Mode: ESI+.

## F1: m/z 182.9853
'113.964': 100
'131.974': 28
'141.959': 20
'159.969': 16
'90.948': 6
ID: Reads as inorganic or metal-containing ion. RT 1.8 min.

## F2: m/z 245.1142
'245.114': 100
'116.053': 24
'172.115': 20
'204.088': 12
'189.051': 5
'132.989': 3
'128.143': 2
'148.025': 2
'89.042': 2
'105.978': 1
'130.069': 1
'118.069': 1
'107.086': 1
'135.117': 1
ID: Tentative composition C11H21N2S2+. RT 1.4 min.
Peak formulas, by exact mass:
- 245.114: C11H21N2S2+ (precursor)
- 204.088: C9H18NS2+
- 189.051: C7H13N2S2+
- 172.115: C9H18NS+
- 148.025: C5H10NS2+
- 132.989: C3H5N2S2+
- 128.143: C8H18N+
- 116.053: C5H10NS+
- 105.978: C2H4NS2+
- 89.042: C4H9S+

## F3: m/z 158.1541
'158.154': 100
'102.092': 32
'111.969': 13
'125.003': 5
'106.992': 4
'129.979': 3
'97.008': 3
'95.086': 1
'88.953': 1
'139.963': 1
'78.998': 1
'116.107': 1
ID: Likely formula C9H19NO ([M+H]+, ion C9H20NO+). RT 1.6 min.
Peak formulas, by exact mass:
- 158.154: C9H20NO+ (precursor)
- 102.092: C5H12NO+
- 95.086: C7H11+

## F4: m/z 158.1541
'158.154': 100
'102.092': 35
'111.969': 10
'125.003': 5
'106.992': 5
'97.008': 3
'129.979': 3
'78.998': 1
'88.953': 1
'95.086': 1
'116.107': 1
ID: Likely formula C9H19NO ([M+H]+, ion C9H20NO+). RT 1.9 min.
Structure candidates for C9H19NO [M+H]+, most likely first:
- N-(2-methylpropyl)pentanamide, CCCCC(=O)NCC(C)C, p=0.11
- none of these, p=0.89
Peak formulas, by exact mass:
- 158.154: C9H20NO+ (precursor)
- 102.092: C5H12NO+

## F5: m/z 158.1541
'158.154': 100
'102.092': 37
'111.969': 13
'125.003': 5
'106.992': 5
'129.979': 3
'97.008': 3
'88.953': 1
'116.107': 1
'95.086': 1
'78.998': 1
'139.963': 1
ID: Likely formula C9H19NO ([M+H]+, ion C9H20NO+). RT 1.5 min.
Peak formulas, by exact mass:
- 158.154: C9H20NO+ (precursor)
- 102.092: C5H12NO+

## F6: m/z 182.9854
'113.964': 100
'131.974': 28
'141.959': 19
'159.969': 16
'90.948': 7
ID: Reads as inorganic or metal-containing ion. RT 1.3 min.

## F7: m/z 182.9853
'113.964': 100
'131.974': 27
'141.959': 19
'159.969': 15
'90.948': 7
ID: Reads as inorganic or metal-containing ion. RT 2.1 min.

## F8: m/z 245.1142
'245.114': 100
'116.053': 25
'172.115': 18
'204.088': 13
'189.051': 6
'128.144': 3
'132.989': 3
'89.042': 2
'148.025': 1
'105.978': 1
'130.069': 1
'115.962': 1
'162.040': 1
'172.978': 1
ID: Tentative composition C11H21N2S2+. RT 2.1 min.
Peak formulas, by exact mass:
- 245.114: C11H21N2S2+ (precursor)
- 204.088: C9H18NS2+
- 189.051: C7H13N2S2+
- 172.115: C9H18NS+
- 148.025: C5H10NS2+
- 132.989: C3H5N2S2+
- 128.144: C8H18N+
- 116.053: C5H10NS+
- 89.042: C4H9S+

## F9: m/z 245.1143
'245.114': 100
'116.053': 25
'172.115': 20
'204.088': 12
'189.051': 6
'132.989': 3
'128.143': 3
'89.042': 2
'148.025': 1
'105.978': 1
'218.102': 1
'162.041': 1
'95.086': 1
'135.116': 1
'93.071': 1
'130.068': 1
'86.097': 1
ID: Tentative composition C11H21N2S2+. RT 1.5 min.
Peak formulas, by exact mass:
- 245.114: C11H21N2S2+ (precursor)
- 204.088: C9H18NS2+
- 189.051: C7H13N2S2+
- 172.115: C9H18NS+
- 148.025: C5H10NS2+
- 132.989: C3H5N2S2+
- 128.143: C8H18N+
- 116.053: C5H10NS+
- 105.978: C2H4NS2+
- 89.042: C4H9S+

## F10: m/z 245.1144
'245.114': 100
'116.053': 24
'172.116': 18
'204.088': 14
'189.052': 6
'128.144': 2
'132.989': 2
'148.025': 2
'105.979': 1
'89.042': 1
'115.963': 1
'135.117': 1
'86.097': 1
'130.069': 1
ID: Tentative composition C11H21N2S2+. RT 1.2 min.
Peak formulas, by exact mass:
- 245.114: C11H21N2S2+ (precursor)
- 204.088: C9H18NS2+
- 189.052: C7H13N2S2+
- 172.116: C9H18NS+
- 148.025: C5H10NS2+
- 132.989: C3H5N2S2+
- 128.144: C8H18N+
- 116.053: C5H10NS+
- 105.979: C2H4NS2+
- 89.042: C4H9S+

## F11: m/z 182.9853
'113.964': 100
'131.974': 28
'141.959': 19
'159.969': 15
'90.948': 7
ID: Reads as inorganic or metal-containing ion. RT 2.0 min.

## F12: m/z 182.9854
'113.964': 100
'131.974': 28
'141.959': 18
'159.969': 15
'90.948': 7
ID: Reads as inorganic or metal-containing ion. RT 2.2 min.

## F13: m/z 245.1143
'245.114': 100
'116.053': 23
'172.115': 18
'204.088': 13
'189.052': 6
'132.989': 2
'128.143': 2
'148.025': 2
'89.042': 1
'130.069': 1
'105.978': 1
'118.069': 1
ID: Tentative composition C11H21N2S2+. RT 2.0 min.
Peak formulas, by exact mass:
- 245.114: C11H21N2S2+ (precursor)
- 204.088: C9H18NS2+
- 189.052: C7H13N2S2+
- 172.115: C9H18NS+
- 148.025: C5H10NS2+
- 132.989: C3H5N2S2+
- 130.069: C6H12NS+
- 128.143: C8H18N+
- 116.053: C5H10NS+
- 89.042: C4H9S+

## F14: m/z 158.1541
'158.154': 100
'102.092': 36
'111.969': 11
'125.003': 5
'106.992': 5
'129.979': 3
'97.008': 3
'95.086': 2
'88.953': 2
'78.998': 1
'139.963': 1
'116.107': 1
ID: Likely formula C9H19NO ([M+H]+, ion C9H20NO+). RT 1.3 min.
Peak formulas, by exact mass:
- 158.154: C9H20NO+ (precursor)
- 102.092: C5H12NO+
- 95.086: C7H11+

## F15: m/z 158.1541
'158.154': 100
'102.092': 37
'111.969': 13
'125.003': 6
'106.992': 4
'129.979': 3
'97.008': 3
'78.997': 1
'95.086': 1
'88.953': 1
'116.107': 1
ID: Likely formula C9H19NO ([M+H]+, ion C9H20NO+). RT 1.8 min.
Peak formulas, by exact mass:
- 158.154: C9H20NO+ (precursor)
- 102.092: C5H12NO+

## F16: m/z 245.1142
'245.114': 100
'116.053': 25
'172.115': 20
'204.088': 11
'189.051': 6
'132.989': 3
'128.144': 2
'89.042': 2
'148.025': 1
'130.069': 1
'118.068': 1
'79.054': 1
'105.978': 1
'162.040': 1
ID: Tentative composition C11H21N2S2+. RT 1.3 min.
Peak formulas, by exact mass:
- 245.114: C11H21N2S2+ (precursor)
- 204.088: C9H18NS2+
- 189.051: C7H13N2S2+
- 172.115: C9H18NS+
- 148.025: C5H10NS2+
- 132.989: C3H5N2S2+
- 128.144: C8H18N+
- 116.053: C5H10NS+
- 89.042: C4H9S+

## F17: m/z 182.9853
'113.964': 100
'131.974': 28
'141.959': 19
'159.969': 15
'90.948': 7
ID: Reads as inorganic or metal-containing ion. RT 1.4 min.

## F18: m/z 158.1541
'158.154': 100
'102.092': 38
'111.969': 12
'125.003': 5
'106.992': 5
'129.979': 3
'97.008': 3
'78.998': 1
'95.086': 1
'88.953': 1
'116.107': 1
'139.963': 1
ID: Likely formula C9H19NO ([M+H]+, ion C9H20NO+). RT 1.5 min.
Peak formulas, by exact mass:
- 158.154: C9H20NO+ (precursor)
- 102.092: C5H12NO+

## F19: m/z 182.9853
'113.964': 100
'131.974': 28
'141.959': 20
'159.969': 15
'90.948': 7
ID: Reads as inorganic or metal-containing ion. RT 1.5 min.

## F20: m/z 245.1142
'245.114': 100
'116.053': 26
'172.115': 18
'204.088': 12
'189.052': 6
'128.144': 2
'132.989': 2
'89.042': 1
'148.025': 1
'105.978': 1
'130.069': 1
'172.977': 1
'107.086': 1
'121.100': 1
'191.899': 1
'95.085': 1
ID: Tentative composition C11H21N2S2+. RT 1.6 min.
Peak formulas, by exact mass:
- 245.114: C11H21N2S2+ (precursor)
- 204.088: C9H18NS2+
- 189.052: C7H13N2S2+
- 172.115: C9H18NS+
- 148.025: C5H10NS2+
- 132.989: C3H5N2S2+
- 128.144: C8H18N+
- 116.053: C5H10NS+
- 89.042: C4H9S+

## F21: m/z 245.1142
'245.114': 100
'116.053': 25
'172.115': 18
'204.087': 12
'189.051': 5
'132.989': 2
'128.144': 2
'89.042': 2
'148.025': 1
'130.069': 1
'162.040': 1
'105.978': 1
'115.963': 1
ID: Tentative composition C11H21N2S2+. RT 1.8 min.
Peak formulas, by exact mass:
- 245.114: C11H21N2S2+ (precursor)
- 204.087: C9H18NS2+
- 189.051: C7H13N2S2+
- 172.115: C9H18NS+
- 148.025: C5H10NS2+
- 132.989: C3H5N2S2+
- 128.144: C8H18N+
- 116.053: C5H10NS+
- 89.042: C4H9S+

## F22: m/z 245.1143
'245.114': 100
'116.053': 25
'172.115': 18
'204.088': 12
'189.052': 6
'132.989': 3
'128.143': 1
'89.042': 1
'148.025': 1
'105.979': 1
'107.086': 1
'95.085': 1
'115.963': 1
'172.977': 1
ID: Tentative composition C11H21N2S2+. RT 1.7 min.
Peak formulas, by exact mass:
- 245.114: C11H21N2S2+ (precursor)
- 204.088: C9H18NS2+
- 189.052: C7H13N2S2+
- 172.115: C9H18NS+
- 148.025: C5H10NS2+
- 132.989: C3H5N2S2+
- 128.143: C8H18N+
- 116.053: C5H10NS+
- 105.979: C2H4NS2+
- 89.042: C4H9S+

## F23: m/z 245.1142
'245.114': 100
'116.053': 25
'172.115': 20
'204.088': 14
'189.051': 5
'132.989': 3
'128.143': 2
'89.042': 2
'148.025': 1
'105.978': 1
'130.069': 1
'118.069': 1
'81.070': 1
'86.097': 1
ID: Tentative composition C11H21N2S2+. RT 2.1 min.
Peak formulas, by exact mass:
- 245.114: C11H21N2S2+ (precursor)
- 204.088: C9H18NS2+
- 189.051: C7H13N2S2+
- 172.115: C9H18NS+
- 148.025: C5H10NS2+
- 132.989: C3H5N2S2+
- 128.143: C8H18N+
- 116.053: C5H10NS+
- 105.978: C2H4NS2+
- 89.042: C4H9S+

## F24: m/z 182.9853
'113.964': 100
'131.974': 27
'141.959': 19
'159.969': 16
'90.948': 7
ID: Reads as inorganic or metal-containing ion. RT 1.6 min.

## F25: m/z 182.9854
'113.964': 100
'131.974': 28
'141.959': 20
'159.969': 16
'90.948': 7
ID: Reads as inorganic or metal-containing ion. RT 1.9 min.

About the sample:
Mass spectrometer: Q Exactive
This injection: run type: blank
Data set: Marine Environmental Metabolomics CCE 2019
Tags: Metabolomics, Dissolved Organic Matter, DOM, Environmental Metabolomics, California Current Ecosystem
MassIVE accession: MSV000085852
